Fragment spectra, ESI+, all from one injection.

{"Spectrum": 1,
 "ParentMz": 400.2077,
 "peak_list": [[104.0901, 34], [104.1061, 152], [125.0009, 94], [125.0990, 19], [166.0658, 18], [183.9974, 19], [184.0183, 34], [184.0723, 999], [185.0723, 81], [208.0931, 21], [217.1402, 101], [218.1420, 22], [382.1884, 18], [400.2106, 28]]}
A weak lead: LPC 8:0;O, C16H34NO8P, [M+H]+. (p = 0.51). Eluted at 2.5 min.
Assigned peaks: 104.1061 C5H14NO+ | 125.0009 C2H6O4P+ | 400.2106 C16H35NO8P+ (precursor)

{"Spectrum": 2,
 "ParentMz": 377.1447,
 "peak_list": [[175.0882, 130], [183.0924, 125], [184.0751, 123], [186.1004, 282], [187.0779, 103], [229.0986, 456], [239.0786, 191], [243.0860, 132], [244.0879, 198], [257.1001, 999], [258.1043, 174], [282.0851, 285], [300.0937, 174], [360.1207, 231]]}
[M+H]+ of C17H20N4O6; best candidate, uncertain: Riboflavin, Cc1cc2nc3c(=O)[nH]c(=O)nc-3n(CC(O)C(O)C(O)CO)c2cc1C. Likely class: Pteridines and derivatives. A better scan would help confirm this. (p = 0.59). Eluted at 3.2 min.
Structure candidates for C17H20N4O6 [M+H]+, most likely first: Riboflavin, Cc1cc2nc3c(=O)[nH]c(=O)nc-3n(CC(O)C(O)C(O)CO)c2cc1C, p=59% | Cc1cc2nc(-c3nnco3)c(=O)n(CC(O)C(O)C(O)CO)c2cc1C, p=9% | Cc1cc2nc3c(=O)[nH]c(=O)[nH]c3nc2cc1CCC(O)C(O)C(O)CO, p=5% | Cc1cc2nc3[nH]c(=O)n(CC(O)C(O)C(O)CO)c(=O)c3nc2cc1C, p=5% | Cc1cc(CC(O)C(O)C(O)CO)c2nc3[nH]c(=O)[nH]c(=O)c3nc2c1C, p=4% | other, p=18%
Assigned peaks: 183.0924 C12H11N2+ | 186.1004 C11H12N3+ | 229.0986 C13H13N2O2+ | 244.0879 C16H10N3+ | 282.0851 C15H12N3O3+ loss of C2H9NO3 | 360.1207 C17H18N3O6+ loss of NH3

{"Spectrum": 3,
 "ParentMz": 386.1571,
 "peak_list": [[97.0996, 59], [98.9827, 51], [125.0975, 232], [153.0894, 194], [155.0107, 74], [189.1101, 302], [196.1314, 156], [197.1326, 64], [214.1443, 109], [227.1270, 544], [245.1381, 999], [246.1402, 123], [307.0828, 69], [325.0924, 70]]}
A weak lead: LPE 9:1;O2, C14H28NO9P, [M+H]+. (p = 0.74). Eluted at 2.9 min.
Assigned peaks: 97.0996 C7H13+ | 98.9827 H4O4P+ | 153.0894 C9H13O2+ | 189.1101 C9H17O4+ | 196.1314 C11H18NO2+ | 214.1443 C11H20NO3+ | 227.1270 C12H19O4+ | 245.1381 C12H21O5+

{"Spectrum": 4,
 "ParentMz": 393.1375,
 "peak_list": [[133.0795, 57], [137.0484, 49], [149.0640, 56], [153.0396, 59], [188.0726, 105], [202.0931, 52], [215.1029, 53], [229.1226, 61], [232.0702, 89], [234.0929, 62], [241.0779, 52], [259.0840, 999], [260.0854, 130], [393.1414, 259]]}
Tentatively Riboflavol, Cc1cc2nc3c(=O)n(O)c(=O)nc-3n(CC(O)C(O)C(O)CO)c2cc1C or a related isomer (C17H20N4O7, [M+H]+). Likely class: Pteridines and derivatives. (p = 0.56). Eluted at 3.1 min.
Structure candidates for C17H20N4O7 [M+H]+, most likely first: Cc1cc2nc3c(=O)[nH]c(=O)nc-3n(CC(O)C(O)C(O)CO)c2cc1CO, p=30% | Riboflavol, Cc1cc2nc3c(=O)n(O)c(=O)nc-3n(CC(O)C(O)C(O)CO)c2cc1C, p=11% | other, p=59%
Assigned peaks: 215.1029 C9H15N2O4+ | 229.1226 C15H17O2+ | 232.0702 C11H10N3O3+ | 234.0929 C16H12NO+ | 241.0779 C5H13N4O7+ | 259.0840 C12H11N4O3+ | 393.1414 C17H21N4O7+ (precursor)

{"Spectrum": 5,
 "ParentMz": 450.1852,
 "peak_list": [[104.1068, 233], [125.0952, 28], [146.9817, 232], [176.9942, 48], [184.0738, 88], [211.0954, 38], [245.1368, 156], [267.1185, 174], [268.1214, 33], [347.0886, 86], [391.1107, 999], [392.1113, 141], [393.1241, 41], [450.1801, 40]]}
Probably LPC 9:1;O2, C17H34NO9P, as [M+Na]+. (p = 0.89). Eluted at 2.9 min.
Assigned peaks: 104.1068 C5H14NO+ | 146.9817 C2H5NaO4P+ | 267.1185 C12H20NaO5+ | 391.1107 C14H25NaO9P+ loss of C3H9N | 393.1241 C14H27NaO9P+ loss of C3H7N | 450.1801 C17H34NNaO9P+ (precursor)

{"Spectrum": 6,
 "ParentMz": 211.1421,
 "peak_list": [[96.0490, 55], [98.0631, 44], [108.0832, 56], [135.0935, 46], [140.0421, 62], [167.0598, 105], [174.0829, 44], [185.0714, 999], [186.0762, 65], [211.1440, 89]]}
Ion formula probably C11H19N2O2+. A better scan would help confirm this. Much of the strong signal is not assigned to this ion. Eluted at 2.6 min.

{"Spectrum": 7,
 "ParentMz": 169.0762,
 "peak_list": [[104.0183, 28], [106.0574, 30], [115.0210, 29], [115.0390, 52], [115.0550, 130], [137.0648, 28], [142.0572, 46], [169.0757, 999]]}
Composition C11H9N2+; not identified further. A better scan would help confirm this. Eluted at 2.6 min.

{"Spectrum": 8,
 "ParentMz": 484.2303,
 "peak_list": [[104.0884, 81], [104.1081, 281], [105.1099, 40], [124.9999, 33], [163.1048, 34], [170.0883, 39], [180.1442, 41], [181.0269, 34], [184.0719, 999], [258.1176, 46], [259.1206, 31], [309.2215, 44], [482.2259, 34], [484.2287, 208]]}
A weak lead: PC 12:1;O2, C20H38NO10P, [M+H]+. (p = 0.59). Eluted at 3.0 min.
Assigned peaks: 104.1081 C5H14NO+

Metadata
Source given for the study: animalia
Acquired on: maXis
Preparation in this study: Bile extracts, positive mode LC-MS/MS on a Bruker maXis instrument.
Material: bile
Method: positive mode LC-MS/MS, maXis
Study: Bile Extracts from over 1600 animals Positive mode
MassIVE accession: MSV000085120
